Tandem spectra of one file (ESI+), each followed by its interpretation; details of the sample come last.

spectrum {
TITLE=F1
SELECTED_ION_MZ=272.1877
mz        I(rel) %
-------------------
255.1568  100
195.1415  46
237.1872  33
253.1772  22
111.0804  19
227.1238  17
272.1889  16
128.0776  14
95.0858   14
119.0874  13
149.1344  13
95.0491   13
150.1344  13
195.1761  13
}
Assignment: Low-mass fragments fit 95.0858 C7H11+. It comes off at 279 s.

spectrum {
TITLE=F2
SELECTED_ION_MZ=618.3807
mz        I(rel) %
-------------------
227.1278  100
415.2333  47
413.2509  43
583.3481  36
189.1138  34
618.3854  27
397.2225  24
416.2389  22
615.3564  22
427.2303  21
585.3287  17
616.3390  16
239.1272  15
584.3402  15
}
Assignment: No confident match or formula. It comes off at 356 s.

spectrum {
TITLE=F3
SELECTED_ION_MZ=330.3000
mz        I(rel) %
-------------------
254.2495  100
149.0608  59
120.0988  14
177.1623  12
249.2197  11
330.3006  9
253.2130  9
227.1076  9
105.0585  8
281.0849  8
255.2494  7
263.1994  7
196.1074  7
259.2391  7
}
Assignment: Best ion formula, uncertain: C19H40NO3+. It comes off at 399 s.

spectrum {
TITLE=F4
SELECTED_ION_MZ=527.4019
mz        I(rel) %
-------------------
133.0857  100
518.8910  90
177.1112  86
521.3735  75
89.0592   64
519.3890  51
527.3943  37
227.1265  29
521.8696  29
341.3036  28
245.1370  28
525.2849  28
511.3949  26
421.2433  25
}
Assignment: Low-mass fragments fit 133.0857 C6H13O3+, 89.0592 C4H9O2+. Possible markers: 133.0857 (polyethylene glycol unit), 89.0592 (polyethylene glycol unit). It comes off at 517 s.

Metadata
Species named by the depositors: Homo sapiens
Acquired on: maXis
Preparation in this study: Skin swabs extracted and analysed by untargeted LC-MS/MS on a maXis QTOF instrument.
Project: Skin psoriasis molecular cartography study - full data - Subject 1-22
Keywords: Skin, Psoriasis
